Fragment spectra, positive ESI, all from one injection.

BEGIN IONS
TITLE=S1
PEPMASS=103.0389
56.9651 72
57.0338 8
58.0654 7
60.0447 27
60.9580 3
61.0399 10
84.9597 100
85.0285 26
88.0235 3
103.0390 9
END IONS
Ion formula C4H7O3+; adduct and structure open. This scan alone may not settle the call. Some main peaks are unassigned, so the spectrum may be mixed. The spectrum may be mixed. Elutes at 2.3 min. Collision energy 40.

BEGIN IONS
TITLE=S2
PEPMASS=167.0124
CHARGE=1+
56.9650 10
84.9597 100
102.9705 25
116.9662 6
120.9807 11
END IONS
Probably not a sample metabolite as such: calcium adduct ion, CaC5H7N2O2+. Estimated probability 0.75. Elutes at 2.4 min. Collision energy 40.

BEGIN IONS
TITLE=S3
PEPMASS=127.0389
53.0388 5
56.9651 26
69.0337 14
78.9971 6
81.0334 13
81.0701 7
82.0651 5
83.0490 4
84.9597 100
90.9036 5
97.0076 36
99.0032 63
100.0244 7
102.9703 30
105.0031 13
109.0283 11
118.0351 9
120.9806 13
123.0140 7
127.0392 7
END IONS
Ion formula probably C6H7O3+. Another ion of the same compound would help confirm this. Some main peaks are unassigned, so the spectrum may be mixed. The spectrum may be mixed. Elutes at 2.4 min. Collision energy 40.

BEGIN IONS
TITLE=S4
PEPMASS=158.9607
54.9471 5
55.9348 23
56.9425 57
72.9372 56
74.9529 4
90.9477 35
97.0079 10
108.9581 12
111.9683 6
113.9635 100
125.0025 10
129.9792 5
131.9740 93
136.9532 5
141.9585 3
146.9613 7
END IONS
Reads as inorganic or metal-containing ion. Estimated probability 0.80. Elutes at 2.5 min. Collision energy 40.

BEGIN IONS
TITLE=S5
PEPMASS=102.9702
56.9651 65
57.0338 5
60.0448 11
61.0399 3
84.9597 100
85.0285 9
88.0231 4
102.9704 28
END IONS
Neutral losses: H2O to 84.9597, CH2O2 to 56.9651. Elutes at 2.4 min. Collision energy 40.

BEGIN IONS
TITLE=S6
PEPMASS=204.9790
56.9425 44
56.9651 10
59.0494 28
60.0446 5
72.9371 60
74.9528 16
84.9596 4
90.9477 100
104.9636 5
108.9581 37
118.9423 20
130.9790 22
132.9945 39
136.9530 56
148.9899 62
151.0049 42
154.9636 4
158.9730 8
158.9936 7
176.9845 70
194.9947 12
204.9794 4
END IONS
Reads as inorganic or metal-containing ion. Estimated probability 0.80. Elutes at 2.3 min. Collision energy 40.

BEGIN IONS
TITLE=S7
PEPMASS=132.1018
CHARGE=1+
56.9650 4
69.0700 20 C5H9+ loss of CH5NO2
72.9372 3
86.0964 100 C5H12N+ loss of CH2O2
END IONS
[M+H]+ of C6H13NO2; a weak lead is Isoleucine, CCC(C)C(N)C(=O)O or something close to it. Estimated probability 0.52. Elutes at 2.4 min. Collision energy 40.
Candidates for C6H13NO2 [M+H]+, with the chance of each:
Isoleucine, CCC(C)C(N)C(=O)O: 52%
Leucine, CC(C)CC(N)C(=O)O: 9%
Norleucine, CCCCC(N)C(=O)O: 3%
something else: 36%

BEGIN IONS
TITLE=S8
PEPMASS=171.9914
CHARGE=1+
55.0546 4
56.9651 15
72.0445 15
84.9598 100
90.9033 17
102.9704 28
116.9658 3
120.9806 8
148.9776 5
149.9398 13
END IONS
Reads as inorganic or metal-containing ion. Estimated probability 0.80. Elutes at 2.4 min. Collision energy 40.

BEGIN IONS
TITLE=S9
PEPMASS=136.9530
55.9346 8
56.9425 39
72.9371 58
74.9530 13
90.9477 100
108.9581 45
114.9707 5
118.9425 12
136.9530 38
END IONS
Reads as inorganic or metal-containing ion. Estimated probability 0.80. Elutes at 2.4 min. Collision energy 40.

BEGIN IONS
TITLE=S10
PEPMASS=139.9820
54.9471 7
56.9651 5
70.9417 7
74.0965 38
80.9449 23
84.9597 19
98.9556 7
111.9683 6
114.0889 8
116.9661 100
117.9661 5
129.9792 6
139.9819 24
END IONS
Reads as inorganic or metal-containing ion. Estimated probability 0.80. The spectrum may be mixed. Elutes at 2.4 min. Collision energy 40.

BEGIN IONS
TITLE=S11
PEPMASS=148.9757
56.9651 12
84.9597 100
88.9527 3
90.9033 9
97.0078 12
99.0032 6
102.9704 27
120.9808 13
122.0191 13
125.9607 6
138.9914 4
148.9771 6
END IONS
Reads as inorganic or metal-containing ion. Estimated probability 0.80. Elutes at 2.4 min. Collision energy 40.

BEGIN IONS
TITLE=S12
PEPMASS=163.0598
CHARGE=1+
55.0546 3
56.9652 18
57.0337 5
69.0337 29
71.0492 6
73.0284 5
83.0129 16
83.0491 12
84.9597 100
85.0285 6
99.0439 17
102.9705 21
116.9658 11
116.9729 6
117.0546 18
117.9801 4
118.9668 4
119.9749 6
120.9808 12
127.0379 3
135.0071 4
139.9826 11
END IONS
Ion formula probably C6H11O5+. Some main peaks are unassigned, so the spectrum may be mixed. Elutes at 2.3 min. Collision energy 40.

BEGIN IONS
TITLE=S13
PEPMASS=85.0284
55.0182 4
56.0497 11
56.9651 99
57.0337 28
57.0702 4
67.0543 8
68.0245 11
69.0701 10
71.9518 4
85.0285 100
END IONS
Likely formula C4H4O2 ([M+H]+, ion C4H5O2+). The spectrum may be mixed. Elutes at 2.3 min. Collision energy 40.

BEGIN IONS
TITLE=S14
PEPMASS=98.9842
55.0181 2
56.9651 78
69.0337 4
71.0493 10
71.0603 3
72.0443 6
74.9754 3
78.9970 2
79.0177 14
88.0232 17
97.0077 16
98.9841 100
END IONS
Unassigned. The spectrum may be mixed. Elutes at 2.3 min. Collision energy 40.

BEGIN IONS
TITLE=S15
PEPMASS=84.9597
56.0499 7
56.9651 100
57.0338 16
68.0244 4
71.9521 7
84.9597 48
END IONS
Reads as inorganic or metal-containing ion. Estimated probability 0.80. Elutes at 2.4 min. Collision energy 40.

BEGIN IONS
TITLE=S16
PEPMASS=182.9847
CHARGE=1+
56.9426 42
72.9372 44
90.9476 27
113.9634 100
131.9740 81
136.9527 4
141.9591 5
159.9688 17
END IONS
Reads as inorganic or metal-containing ion. Estimated probability 0.80. Elutes at 2.4 min. Collision energy 40.

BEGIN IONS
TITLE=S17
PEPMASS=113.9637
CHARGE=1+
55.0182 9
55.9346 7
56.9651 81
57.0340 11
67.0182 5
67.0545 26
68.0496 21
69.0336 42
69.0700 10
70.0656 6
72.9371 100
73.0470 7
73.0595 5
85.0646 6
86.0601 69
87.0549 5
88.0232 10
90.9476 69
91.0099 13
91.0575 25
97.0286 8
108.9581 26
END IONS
Probably not a sample metabolite as such: iron adduct ion, FeC2H4NO+. This scan alone may not settle the call. Estimated probability 0.95. Elutes at 2.4 min. Collision energy 40.

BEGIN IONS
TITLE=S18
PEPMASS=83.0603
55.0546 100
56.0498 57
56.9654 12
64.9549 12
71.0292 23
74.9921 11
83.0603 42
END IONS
Likely formula C4H6N2 ([M+H]+, ion C4H7N2+). Elutes at 2.5 min. Collision energy 40.

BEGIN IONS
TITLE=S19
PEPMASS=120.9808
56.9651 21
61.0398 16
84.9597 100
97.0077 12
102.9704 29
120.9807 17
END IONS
Reads as inorganic or metal-containing ion. Estimated probability 0.80. Elutes at 2.4 min. Collision energy 40.

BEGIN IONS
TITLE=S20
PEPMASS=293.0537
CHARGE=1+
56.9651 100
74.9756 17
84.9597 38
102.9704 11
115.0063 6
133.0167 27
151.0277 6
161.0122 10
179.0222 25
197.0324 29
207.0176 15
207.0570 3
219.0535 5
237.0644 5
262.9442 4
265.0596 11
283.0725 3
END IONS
Reads as inorganic or metal-containing ion. Estimated probability 0.80. Elutes at 2.3 min. Collision energy 40.

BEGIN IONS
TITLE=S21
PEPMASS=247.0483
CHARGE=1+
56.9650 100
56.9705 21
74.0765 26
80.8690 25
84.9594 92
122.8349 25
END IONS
Reads as inorganic or metal-containing ion. Estimated probability 0.65. Elutes at 2.4 min. Collision energy 40.

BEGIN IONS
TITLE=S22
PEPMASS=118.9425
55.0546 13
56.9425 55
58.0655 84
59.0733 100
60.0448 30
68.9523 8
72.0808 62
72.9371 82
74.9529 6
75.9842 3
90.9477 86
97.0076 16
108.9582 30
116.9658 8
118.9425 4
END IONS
Probably not a sample metabolite as such: iron adduct ion, FeCH3O3+. Estimated probability 0.97. Elutes at 2.4 min. Collision energy 40.

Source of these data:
Organism: Canis lupus familiaris
Mass spectrometer: Thermo Q Exactive Orbitrap
This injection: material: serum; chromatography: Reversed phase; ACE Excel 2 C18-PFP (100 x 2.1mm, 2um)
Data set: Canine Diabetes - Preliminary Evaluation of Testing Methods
